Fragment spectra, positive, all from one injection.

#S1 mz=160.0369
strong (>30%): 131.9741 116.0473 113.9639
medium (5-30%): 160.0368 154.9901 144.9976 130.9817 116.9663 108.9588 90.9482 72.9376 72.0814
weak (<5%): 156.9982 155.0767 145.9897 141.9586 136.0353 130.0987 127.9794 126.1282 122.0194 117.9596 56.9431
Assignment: Best ion formula, uncertain: C7H7NNaO2+. Another ion of the same compound would help confirm this. Much of the strong signal is not assigned to this ion. RT = 0.3 min

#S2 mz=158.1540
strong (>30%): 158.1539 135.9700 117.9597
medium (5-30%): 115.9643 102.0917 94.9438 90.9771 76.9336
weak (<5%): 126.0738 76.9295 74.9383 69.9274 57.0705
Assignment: Ion C9H20NO+, likely [M+H]+ of C9H19NO; structure open. Much of the strong signal is not assigned to this ion. RT = 8.2 min

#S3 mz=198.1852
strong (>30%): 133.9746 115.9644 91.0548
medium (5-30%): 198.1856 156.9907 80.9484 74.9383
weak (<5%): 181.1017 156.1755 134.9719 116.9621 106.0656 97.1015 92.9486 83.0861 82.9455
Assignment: The ion is C12H24NO+. This scan alone may not settle the call. Much of the strong signal is not assigned to this ion. RT = 11.8 min

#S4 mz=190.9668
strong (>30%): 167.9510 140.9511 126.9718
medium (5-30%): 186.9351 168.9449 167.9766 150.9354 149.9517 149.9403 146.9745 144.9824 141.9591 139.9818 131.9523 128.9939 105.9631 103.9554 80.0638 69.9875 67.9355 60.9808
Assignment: Likely inorganic or metal-containing ion. RT = 12.0 min

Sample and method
MS platform: Q Exactive
Sample: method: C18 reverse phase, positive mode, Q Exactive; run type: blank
Study: ONR Primary - Stool and Plasma
Tags: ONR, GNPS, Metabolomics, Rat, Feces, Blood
